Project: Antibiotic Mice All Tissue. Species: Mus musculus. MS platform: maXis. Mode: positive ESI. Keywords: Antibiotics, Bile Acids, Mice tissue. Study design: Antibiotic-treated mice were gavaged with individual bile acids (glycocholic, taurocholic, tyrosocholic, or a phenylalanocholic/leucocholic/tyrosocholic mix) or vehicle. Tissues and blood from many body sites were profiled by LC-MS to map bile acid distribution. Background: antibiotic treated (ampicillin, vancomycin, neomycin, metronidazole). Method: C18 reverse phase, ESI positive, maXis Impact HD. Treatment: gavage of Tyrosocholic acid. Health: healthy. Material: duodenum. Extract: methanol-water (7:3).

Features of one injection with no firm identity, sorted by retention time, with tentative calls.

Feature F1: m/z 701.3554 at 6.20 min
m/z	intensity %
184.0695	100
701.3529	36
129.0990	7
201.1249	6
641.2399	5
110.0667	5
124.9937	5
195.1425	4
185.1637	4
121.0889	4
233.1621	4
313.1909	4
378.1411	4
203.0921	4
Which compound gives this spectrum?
Unassigned.

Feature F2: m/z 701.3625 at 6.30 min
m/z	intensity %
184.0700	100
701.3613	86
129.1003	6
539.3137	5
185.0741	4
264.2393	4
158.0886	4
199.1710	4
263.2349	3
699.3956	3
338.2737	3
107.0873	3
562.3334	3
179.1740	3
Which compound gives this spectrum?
No confident match or formula.

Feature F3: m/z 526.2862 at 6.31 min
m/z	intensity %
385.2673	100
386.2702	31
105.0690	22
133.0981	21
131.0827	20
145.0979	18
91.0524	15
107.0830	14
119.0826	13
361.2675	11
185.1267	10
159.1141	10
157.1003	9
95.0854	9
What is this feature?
Mass differences fit C2H8NO4P to 385.2673. Low-mass fragments fit 157.1003 C12H13+, 105.0690 C8H9+, 95.0854 C7H11+.

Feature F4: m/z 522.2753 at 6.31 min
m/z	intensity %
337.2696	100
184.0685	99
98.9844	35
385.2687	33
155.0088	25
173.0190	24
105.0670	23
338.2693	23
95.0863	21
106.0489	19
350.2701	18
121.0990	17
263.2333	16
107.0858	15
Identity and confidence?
Low-mass fragments fit 107.0858 C8H11+, 106.0489 C3H8NO3+, 95.0863 C7H11+.

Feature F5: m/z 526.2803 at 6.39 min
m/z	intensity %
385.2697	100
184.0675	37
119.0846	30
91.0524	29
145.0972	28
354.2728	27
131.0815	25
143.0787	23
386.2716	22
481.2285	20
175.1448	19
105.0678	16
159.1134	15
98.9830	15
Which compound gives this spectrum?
Low-mass fragments fit 119.0846 C9H11+.

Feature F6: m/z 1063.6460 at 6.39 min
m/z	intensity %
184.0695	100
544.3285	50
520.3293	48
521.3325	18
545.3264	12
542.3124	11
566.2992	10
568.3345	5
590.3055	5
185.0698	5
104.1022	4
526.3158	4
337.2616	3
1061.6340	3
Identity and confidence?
Ion formula probably C52H100N2NaO14P2+. The selected precursor is its M+2 isotope peak.

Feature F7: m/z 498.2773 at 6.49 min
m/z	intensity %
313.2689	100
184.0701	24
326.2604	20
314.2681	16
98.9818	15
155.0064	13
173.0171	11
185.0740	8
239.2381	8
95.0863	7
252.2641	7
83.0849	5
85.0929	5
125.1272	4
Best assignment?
Low-mass fragments fit 95.0863 C7H11+, 83.0849 C6H11+.

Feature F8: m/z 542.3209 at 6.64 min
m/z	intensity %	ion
184.0736	100
483.2501	20	C23H41NaO7P+ (C3H9N lost)
146.9760	10
337.2769	10
125.0002	9
104.1068	7	C5H14NO+
86.0963	6	C5H12N+
484.2426	5	C22H40NNaO7P+ (C4H10 lost)
485.2391	4
117.0559	4
185.0762	4
107.0123	4
149.1372	4
86.0724	4
Best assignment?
Ion formula probably C26H50NNaO7P+. Class: Glycerophospholipids.

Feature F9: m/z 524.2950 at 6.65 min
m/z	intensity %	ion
339.2856	100	C21H39O3+
184.0718	70	C5H15NO4P+
155.0092	28	C3H8O5P+
340.2864	26
98.9835	25	H4O4P+
104.1089	20
265.2476	17
173.0201	16	C3H10O6P+
185.0727	15
93.0716	9
512.2377	9
247.2388	8
149.1328	8	C11H17+
341.2997	7
What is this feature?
A weak lead: LPS 18:1, C24H46NO9P, [M+H]+.

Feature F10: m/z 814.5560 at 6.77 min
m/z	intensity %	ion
518.3179	100
459.2441	40
104.1065	27	C5H14NO+
519.3243	26	C23H52O10P+
460.2481	10
184.0740	4
520.3256	3
146.9751	2
313.2719	1
461.2506	1
516.2947	1
544.3236	1
475.2130	1
Which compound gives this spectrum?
Ion formula probably C44H81NO10P+. This scan alone may not settle the call.

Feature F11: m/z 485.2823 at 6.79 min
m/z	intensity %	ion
313.2711	100	C19H37O3+
155.0079	23
98.9823	19
95.0850	14	C7H11+
314.2744	14
173.0173	12
109.1007	5	C8H13+
239.2337	4
315.2717	3
82.0759	2
137.1271	2
341.2800	2
156.0118	2
247.0516	2
Annotation?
A weak lead: LPG 16:0, C22H45O9P, [M+H]+.

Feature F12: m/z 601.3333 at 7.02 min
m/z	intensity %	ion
341.3041	100	C21H41O3+
155.0099	21	C3H8O5P+
342.3047	19
95.0862	5	C7H11+
120.0791	5
261.0325	4
184.0745	4
109.0964	4
98.9844	4
267.2567	4
173.0251	3
97.1010	3
473.2750	3
136.0772	3
Which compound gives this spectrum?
Probably LPI 18:0, C27H53O12P, as [M+H]+.

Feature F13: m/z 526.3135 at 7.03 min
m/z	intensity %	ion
341.3026	100	C21H41O3+
184.0725	41	C5H15NO4P+
342.3053	24
354.2979	10	C21H40NO3+
173.0186	9
285.2786	8	C18H37O2+
95.0822	8
104.1025	5
286.2754	5
109.1059	5
155.0107	5	C3H8O5P+
341.2502	5
123.1109	4
343.3061	4
What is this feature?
A weak lead: LPS 18:0, C24H48NO9P, [M+H]+.

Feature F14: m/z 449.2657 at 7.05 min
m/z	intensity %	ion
169.0260	100	C4H10O5P+
112.9973	97
337.2689	30
109.1026	18
95.0863	17	C7H11+
133.1001	14	C10H13+
121.1003	11	C9H13+
338.2722	10
105.0636	9
161.1305	8
123.1177	7
263.2227	7	C14H31O4+
187.0427	6
107.0844	6	C8H11+
Annotation?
[M+H]+ of C22H41O7P; a weak lead is CCCCCC=CCC=CCCCCCCCC(=O)OCC(O)COP(=O)(O)OC or something close to it. This scan alone may not settle the call.
Structure candidates for C22H41O7P [M+H]+, most likely first: CCCCCC=CCC=CCCCCCCCC(=O)OCC(O)COP(=O)(O)OC (56%) | not listed (44%)

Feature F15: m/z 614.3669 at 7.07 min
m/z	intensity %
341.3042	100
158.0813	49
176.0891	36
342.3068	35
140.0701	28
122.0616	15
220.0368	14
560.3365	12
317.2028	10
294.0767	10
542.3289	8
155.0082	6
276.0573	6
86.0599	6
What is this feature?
Mass differences fit 3 H2O to 560.3365. Low-mass fragments fit 158.0813 C7H12NO3+, 86.0599 C4H8NO+.

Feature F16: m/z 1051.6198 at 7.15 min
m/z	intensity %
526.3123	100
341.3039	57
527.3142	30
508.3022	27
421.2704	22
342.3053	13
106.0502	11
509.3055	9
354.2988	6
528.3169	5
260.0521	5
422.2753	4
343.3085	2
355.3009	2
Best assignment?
The ion is C48H97N2O18P2+. Some main peaks are unassigned, so the spectrum may be mixed.

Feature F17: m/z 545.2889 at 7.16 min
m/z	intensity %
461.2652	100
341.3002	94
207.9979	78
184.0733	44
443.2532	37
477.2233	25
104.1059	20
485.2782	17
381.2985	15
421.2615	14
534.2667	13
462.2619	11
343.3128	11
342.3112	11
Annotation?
Mass differences fit C5H8 to 477.2233. Low-mass fragments fit 104.1059 C5H14NO+. Possible markers: 104.1059 (choline).

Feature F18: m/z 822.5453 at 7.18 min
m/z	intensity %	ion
341.3034	100	C21H41O3+
421.2689	28	C21H42O6P+
342.3053	18
106.0500	17	C3H8NO3+
526.3056	16
155.0111	14
508.3015	13	C24H47NO8P+
136.0775	7
184.0688	7
260.0545	6	C13H10NO5+
343.3072	6
548.3181	5	C23H51NO11P+
88.0382	5	C3H6NO2+
267.2693	5
Annotation?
C42H81NO12P+; most likely C42H80NO12P as [M+H]+. No structure assigned.

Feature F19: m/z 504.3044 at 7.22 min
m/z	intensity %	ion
461.2640	100	C21H43NaO7P+ (C2H5N lost)
341.3022	48	C21H41O3+
462.2649	35
195.0010	33	C3H9NaO6P+
342.3087	19
120.9644	13
443.2480	12
381.3020	12
176.9894	11
184.0697	9
459.2143	8
463.2759	7	C21H45NaO7P+ (C2H3N lost)
270.9271	7
504.3082	7	C23H48NNaO7P+ precursor
What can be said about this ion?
A weak lead: LPE 18:0, C23H48NO7P, [M+Na]+.

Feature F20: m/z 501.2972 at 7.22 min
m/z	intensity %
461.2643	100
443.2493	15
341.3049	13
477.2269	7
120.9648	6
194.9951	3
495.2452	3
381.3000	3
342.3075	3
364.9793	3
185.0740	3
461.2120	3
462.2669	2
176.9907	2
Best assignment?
Ion formula probably C24H47NaO7P+. This ion alone may not settle the call.

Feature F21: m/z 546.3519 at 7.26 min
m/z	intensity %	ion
146.9821	100	C2H5NaO4P+
341.3057	76	C21H41O3+
487.2828	33
184.0726	28
461.2606	17	C21H43NaO7P+ (C5H11N lost)
342.3097	16
207.9972	14	C3H8NNaO6P+
285.2793	14	C18H37O2+
104.1068	12	C5H14NO+
120.9669	8	C2H2O4P+
176.9918	7	C3H7NaO5P+
477.2393	7
546.3555	7	C26H54NNaO7P+ precursor
443.2518	7	C21H41NaO6P+
Identity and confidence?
Probably LPC 18:0, C26H54NO7P, as [M+Na]+.

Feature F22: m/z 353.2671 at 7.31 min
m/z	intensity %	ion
95.0852	100	C7H11+
121.1011	61	C9H13+
133.1009	58	C10H13+
135.1161	56	C10H15+
93.0705	52	C7H9+
107.0843	50	C8H11+
119.0854	50	C9H11+
261.2216	46	C18H29O+ (C3H8O3 lost)
131.0841	46	C10H11+
79.0530	37	C6H7+
105.0704	35	C8H9+
159.1131	33
109.1013	32	C8H13+
173.1300	26
Which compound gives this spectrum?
A weak lead: MG 18:3, C21H36O4, [M+H]+.

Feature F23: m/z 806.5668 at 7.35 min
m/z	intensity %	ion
184.0739	100
104.1055	52	C5H14NO+
487.2783	36	C25H44O7P+
546.3525	33	C28H53NO7P+
524.3705	11
547.3483	10
185.0766	8
488.2790	7
184.0452	6
146.9786	5
490.2850	3
525.3644	3
686.3243	3
548.3582	3
Identity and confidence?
C46H81NO8P+; most likely C46H80NO8P as [M+H]+. No structure assigned. Class: Glycerophospholipids. This scan alone may not settle the call.

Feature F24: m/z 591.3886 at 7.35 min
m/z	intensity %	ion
151.0744	100	C9H11O2+
175.0795	26
191.1082	19
217.0847	12	C13H13O3+
152.0824	11	C9H12O2+•
141.0153	9
184.0757	8
481.3683	7
151.1407	7
327.1056	7	C15H19O8+
178.1025	6
177.0928	6
220.0903	5
291.1623	5
Which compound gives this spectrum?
Ion formula probably C34H55O8+. This scan alone may not settle the call.

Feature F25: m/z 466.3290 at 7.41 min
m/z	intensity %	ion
294.3141	100	C20H40N+
295.3195	26
312.3235	18	C20H42NO+
184.0745	7
155.0103	6	C3H8O5P+
313.3271	5
466.3278	4	C23H49NO6P+ precursor
296.3225	4
98.9797	3
276.0823	3
392.2888	3
277.0861	3
311.2756	3
166.9845	3
Best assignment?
Probably LPE O-18:1, C23H48NO6P, as [M+H]+. This scan alone may not settle the call.

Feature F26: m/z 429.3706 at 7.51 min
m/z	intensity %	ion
165.0903	100	C10H13O2+
166.0935	12
137.0977	12
109.1002	3
95.0874	2
119.0861	2
205.1192	2
190.0995	2
122.0687	2
97.0988	2
135.0803	2
119.0549	2
104.0736	1
179.1079	1
What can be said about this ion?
Ion formula probably C29H49O2+. This scan alone may not settle the call.

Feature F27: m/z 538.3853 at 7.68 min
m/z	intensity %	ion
184.0728	100	C5H15NO4P+
104.1085	26
355.3185	14	C22H43O3+
367.1990	5
195.0025	5
435.2910	5
130.9993	4
185.0828	4
149.0119	4
301.2995	4
98.9787	4
116.0695	4
175.0744	4
135.0040	4
Annotation?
Probably LPC 19:0, C27H56NO7P, as [M+H]+.

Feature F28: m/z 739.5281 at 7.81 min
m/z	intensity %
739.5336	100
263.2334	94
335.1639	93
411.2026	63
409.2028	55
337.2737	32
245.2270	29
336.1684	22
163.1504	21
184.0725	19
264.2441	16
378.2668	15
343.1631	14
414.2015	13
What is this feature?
Unknown.

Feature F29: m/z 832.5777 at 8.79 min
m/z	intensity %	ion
184.0752	100	C12H10NO+
146.9804	53
773.5106	23	C45H74O8P+ (C3H9N lost)
649.5156	17
775.5271	13	C45H76O8P+ (C3H7N lost)
774.4897	11
769.4711	10
645.4832	9	C36H70O7P+
650.5419	9
770.4632	7
86.0984	7
829.5495	7
647.5048	7
651.5250	6
Identity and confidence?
C48H83NO8P+; most likely C48H82NO8P as [M+H]+. No structure assigned. Class: Glycerophospholipids.
